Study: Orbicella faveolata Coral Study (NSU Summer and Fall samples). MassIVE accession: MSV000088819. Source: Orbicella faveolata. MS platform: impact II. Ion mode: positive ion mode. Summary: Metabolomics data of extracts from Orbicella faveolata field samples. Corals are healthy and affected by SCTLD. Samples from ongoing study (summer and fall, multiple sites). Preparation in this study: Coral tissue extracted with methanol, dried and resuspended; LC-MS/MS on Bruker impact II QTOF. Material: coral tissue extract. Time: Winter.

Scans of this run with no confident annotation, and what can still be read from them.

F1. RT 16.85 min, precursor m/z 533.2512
(251.1521 1);
(262.2500 1);
(445.2385 1);
(456.2301 2);
(461.2306 2);
(471.1806 1);
(471.2556 3);
(476.2550 1);
(485.1962 2);
(486.2071 1);
(487.2487 4) C32H31N4O+;
(500.2200 10);
(501.2260 4);
(502.2286 1);
(505.2600 5) C32H33N4O2+;
(506.2639 1);
(515.2438 48) C33H31N4O2+;
(516.2480 15);
(517.2484 2);
(518.2309 2);
(533.2531 100) C33H33N4O3+ precursor
Assignment: Ion C33H33N4O3+, likely [M+H]+ of C33H32N4O3; structure open. Class: Tetrapyrroles and derivatives.

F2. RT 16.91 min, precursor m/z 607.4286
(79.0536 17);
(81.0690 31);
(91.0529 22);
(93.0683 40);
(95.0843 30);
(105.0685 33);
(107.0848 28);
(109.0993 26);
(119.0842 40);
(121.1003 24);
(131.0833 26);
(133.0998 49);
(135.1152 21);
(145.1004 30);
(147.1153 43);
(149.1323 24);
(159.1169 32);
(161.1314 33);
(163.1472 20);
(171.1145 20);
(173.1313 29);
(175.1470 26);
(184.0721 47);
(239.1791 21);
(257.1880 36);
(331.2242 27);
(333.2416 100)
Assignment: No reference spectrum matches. Candidate ion formulas, none certain: C32H64O8P+ (100% of fragment height); C39H59O5+ (100% of fragment height). Fragments with one fitting formula: 173.1313 C13H17+, 163.1472 C12H19+, 161.1314 C12H17+, 159.1169 C12H15+, 149.1323 C11H17+, 145.1004 C11H13+, 121.1003 C9H13+, 107.0848 C8H11+, 81.0690 C6H9+, 79.0536 C6H7+.

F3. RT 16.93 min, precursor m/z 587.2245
(93.0685 10) C7H9+;
(105.0685 11) C8H9+;
(107.0842 14) C8H11+;
(109.0999 9) C8H13+;
(119.0841 23) C9H11+;
(121.0996 34) C9H13+;
(133.0995 12) C10H13+;
(135.0796 9) C9H11O+;
(135.1155 25) C10H15+;
(143.0837 9) C11H11+;
(145.0995 17) C11H13+;
(147.0785 21) C10H11O+;
(157.1002 12) C12H13+;
(159.1152 8) C12H15+;
(161.0946 8) C11H13O+;
(171.1150 8) C13H15+;
(173.1312 7) C13H17+;
(175.1471 11) C13H19+;
(197.1312 7) C15H17+;
(482.2075 7);
(483.2167 17);
(484.2236 9);
(511.2123 16) C33H27N4O2+;
(527.2073 9) C33H27N4O3+;
(543.2390 7) C34H31N4O3+;
(567.4173 29);
(568.4197 16);
(587.2271 100) C35H31N4O5+ precursor
Assignment: Best ion formula, uncertain: C35H31N4O5+. A better scan would help confirm this.
Structure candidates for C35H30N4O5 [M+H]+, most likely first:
- C=CC1=C(C)c2cc3[nH]c(c(C=CC(=O)O)c3C)c3c4nc(cc5[nH]c(cc1n2)c(C)c5C=C)C(C)=C4C(=O)C3C(=O)OC 0.27
- none of these 0.73

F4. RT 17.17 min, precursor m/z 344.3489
(74.0587 29) C3H8NO+;
(85.1006 2) C6H13+;
(344.3509 100) C21H46NO2+ precursor
Assignment: Ion C21H46NO2+, likely [M+H]+ of C21H45NO2; structure open.
Structure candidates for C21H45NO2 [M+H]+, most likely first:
- 1-amino-3-octadecoxypropan-2-ol, CCCCCCCCCCCCCCCCCCOCC(O)CN 0.11
- 2-amino-3-octadecoxypropan-1-ol, CCCCCCCCCCCCCCCCCCOCC(N)CO 0.04
- none of these 0.85

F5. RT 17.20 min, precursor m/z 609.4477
(79.0535 9) C6H7+;
(81.0686 14) C6H9+;
(91.0529 12) C7H7+;
(93.0684 10) C7H9+;
(95.0839 16) C7H11+;
(105.0686 14) C8H9+;
(107.0844 11) C8H11+;
(109.1001 11) C8H13+;
(119.0846 16) C9H11+;
(121.0999 15) C9H13+;
(131.0843 8) C10H11+;
(133.0998 14) C10H13+;
(135.1156 11) C10H15+;
(145.1001 12) C11H13+;
(147.1160 11) C11H15+;
(159.1153 15) C12H15+;
(161.1310 22) C12H17+;
(171.1163 9) C13H15+;
(173.1310 9) C13H17+;
(175.1465 14) C13H19+;
(184.0728 12);
(185.1314 8) C14H17+;
(241.1928 16) C18H25+;
(259.2048 20) C18H27O+;
(333.2414 43) C21H33O3+;
(334.2437 9);
(335.2562 9) C21H35O3+;
(609.4492 100) C39H61O5+ precursor
Assignment: Best ion formula, uncertain: C39H61O5+.

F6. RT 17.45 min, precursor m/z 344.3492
(74.0588 26) C3H8NO+;
(121.0996 3) C9H13+;
(344.3515 100) C21H46NO2+ precursor
Assignment: Best ion formula, uncertain: C21H46NO2+. A better scan would help confirm this.

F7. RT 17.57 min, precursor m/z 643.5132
(79.0530 8) C6H7+;
(81.0687 11) C6H9+;
(83.0841 9) C6H11+;
(91.0530 5) C7H7+;
(93.0691 6) C7H9+;
(94.0643 6) C6H8N+;
(95.0848 11) C7H11+;
(97.1001 9) C7H13+;
(105.0688 4) C8H9+;
(109.0998 7) C8H13+;
(119.0848 9) C9H11+;
(126.0309 5) C2H9NO3P+;
(133.0996 6) C10H13+;
(256.2619 5) C16H34NO+;
(262.2520 78) C18H32N+;
(263.2555 13);
(264.2667 8) C18H34N+;
(280.2628 32) C18H34NO+;
(281.2658 4);
(334.3084 5) C22H40NO+;
(500.4828 32) C34H62NO+;
(501.4866 11);
(518.4910 100) C34H64NO2+;
(519.4951 34);
(520.5048 12) C34H66NO2+;
(625.5036 19) C36H70N2O4P+;
(626.5089 7);
(643.5142 23) C36H72N2O5P+ precursor
Assignment: Best ion formula, uncertain: C36H72N2O5P+.
Structure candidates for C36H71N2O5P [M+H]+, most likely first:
- CCCCCCCCCC=CCCC=CC(O)C(COP(=O)(O)CCN)NC(=O)CCCCCCCCCCCCCCC 0.57
- none of these 0.43

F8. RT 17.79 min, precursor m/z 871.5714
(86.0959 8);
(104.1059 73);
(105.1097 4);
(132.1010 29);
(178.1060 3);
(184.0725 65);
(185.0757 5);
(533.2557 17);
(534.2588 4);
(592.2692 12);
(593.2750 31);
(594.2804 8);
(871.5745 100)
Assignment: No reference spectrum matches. No confident formula. Fragments with one fitting formula: 104.1059 C5H14NO+, 86.0959 C5H12N+.

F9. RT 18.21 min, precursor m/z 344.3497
(71.0844 2) C5H11+;
(74.0590 27) C3H8NO+;
(344.3509 100) C21H46NO2+ precursor
Assignment: Ion C21H46NO2+, likely [M+H]+ of C21H45NO2; structure open.
Structure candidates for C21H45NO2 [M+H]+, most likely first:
- 1-amino-3-octadecoxypropan-2-ol, CCCCCCCCCCCCCCCCCCOCC(O)CN 0.11
- 2-amino-3-octadecoxypropan-1-ol, CCCCCCCCCCCCCCCCCCOCC(N)CO 0.04
- none of these 0.85

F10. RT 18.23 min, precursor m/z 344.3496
(74.0588 29) C3H8NO+;
(85.1010 2) C6H13+;
(344.3509 100) C21H46NO2+ precursor
Assignment: Ion C21H46NO2+, likely [M+H]+ of C21H45NO2; structure open.
Structure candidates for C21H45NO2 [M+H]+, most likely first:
- 1-amino-3-octadecoxypropan-2-ol, CCCCCCCCCCCCCCCCCCOCC(O)CN 0.11
- 2-amino-3-octadecoxypropan-1-ol, CCCCCCCCCCCCCCCCCCOCC(N)CO 0.04
- none of these 0.85

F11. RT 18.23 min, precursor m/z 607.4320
(79.0531 11) C6H7+;
(81.0684 10) C6H9+;
(91.0525 12) C7H7+;
(93.0682 12) C7H9+;
(95.0845 17) C7H11+;
(105.0684 8) C8H9+;
(109.0998 9) C8H13+;
(117.0688 10) C9H9+;
(119.0843 12) C9H11+;
(121.0996 15) C9H13+;
(131.0845 10) C10H11+;
(133.1002 14) C10H13+;
(135.1154 9) C10H15+;
(145.1001 13) C11H13+;
(147.1150 11) C11H15+;
(149.1312 9) C11H17+;
(159.1156 16) C12H15+;
(161.1308 17) C12H17+;
(171.1160 11) C13H15+;
(173.1312 11) C13H17+;
(175.1472 13) C13H19+;
(215.1783 10) C16H23+;
(241.1928 8) C18H25+;
(257.1895 12) C18H25O+;
(259.2052 9) C18H27O+;
(331.2253 13) C21H31O3+;
(333.2409 36) C21H33O3+;
(607.4332 100) C39H59O5+ precursor
Assignment: Best ion formula, uncertain: C39H59O5+.

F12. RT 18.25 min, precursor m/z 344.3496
(74.0589 28) C3H8NO+;
(85.0999 2) C6H13+;
(344.3510 100) C21H46NO2+ precursor
Assignment: Ion C21H46NO2+, likely [M+H]+ of C21H45NO2; structure open.
Structure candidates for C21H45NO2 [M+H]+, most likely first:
- 1-amino-3-octadecoxypropan-2-ol, CCCCCCCCCCCCCCCCCCOCC(O)CN 0.11
- 2-amino-3-octadecoxypropan-1-ol, CCCCCCCCCCCCCCCCCCOCC(N)CO 0.04
- none of these 0.85

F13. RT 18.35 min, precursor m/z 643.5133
(79.0530 9) C6H7+;
(81.0686 12) C6H9+;
(83.0847 9) C6H11+;
(91.0530 6) C7H7+;
(93.0689 6) C7H9+;
(94.0643 7) C6H8N+;
(95.0845 14) C7H11+;
(97.1004 11) C7H13+;
(109.1000 9) C8H13+;
(111.1158 5) C8H15+;
(119.0845 9) C9H11+;
(126.0304 7) C2H9NO3P+;
(133.1000 8) C10H13+;
(256.2624 7) C16H34NO+;
(262.2518 96) C18H32N+;
(263.2550 18);
(264.2658 5) C18H34N+;
(280.2625 37) C18H34NO+;
(281.2662 6);
(334.3093 8) C22H40NO+;
(500.4817 38) C34H62NO+;
(501.4853 14);
(518.4914 100) C34H64NO2+;
(519.4946 33);
(520.5018 7) C34H66NO2+;
(625.5047 17) C36H70N2O4P+;
(626.5086 7);
(643.5156 20) C36H72N2O5P+ precursor
Assignment: Best ion formula, uncertain: C36H72N2O5P+.
Structure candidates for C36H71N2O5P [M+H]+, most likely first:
- CCCCCCCCCC=CCCC=CC(O)C(COP(=O)(O)CCN)NC(=O)CCCCCCCCCCCCCCC 0.57
- none of these 0.43

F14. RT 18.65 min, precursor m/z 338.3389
(69.0687 7) C5H9+;
(71.0844 3) C5H11+;
(79.0533 3) C6H7+;
(81.0691 8) C6H9+;
(83.0846 18) C6H11+;
(85.1002 4) C6H13+;
(86.0593 4) C4H8NO+;
(93.0688 6) C7H9+;
(95.0845 10) C7H11+;
(97.0640 6) C6H9O+;
(97.1002 14) C7H13+;
(100.0748 8) C5H10NO+;
(107.0843 6) C8H11+;
(109.1003 5) C8H13+;
(111.0792 6) C7H11O+;
(111.1159 5) C8H15+;
(114.0905 6) C6H12NO+;
(121.1000 6) C9H13+;
(123.1157 3) C9H15+;
(125.0953 4) C8H13O+;
(128.1063 4) C7H14NO+;
(135.1162 5) C10H15+;
(142.1215 3) C8H16NO+;
(149.1316 3) C11H17+;
(303.3038 8) C22H39+;
(321.3141 20) C22H41O+;
(322.3181 5);
(338.3408 100) C22H44NO+ precursor
Assignment: Ion C22H44NO+, likely [M+H]+ of C22H43NO; structure open. Class: Fatty Acyls.

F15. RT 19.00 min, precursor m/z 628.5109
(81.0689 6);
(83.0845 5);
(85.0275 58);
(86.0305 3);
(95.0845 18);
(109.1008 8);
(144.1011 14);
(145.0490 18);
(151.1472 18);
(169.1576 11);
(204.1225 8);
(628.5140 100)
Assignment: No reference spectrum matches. No confident formula. Fragments with one fitting formula: 151.1472 C11H19+, 109.1008 C8H13+, 95.0845 C7H11+, 85.0275 C4H5O2+, 83.0845 C6H11+.
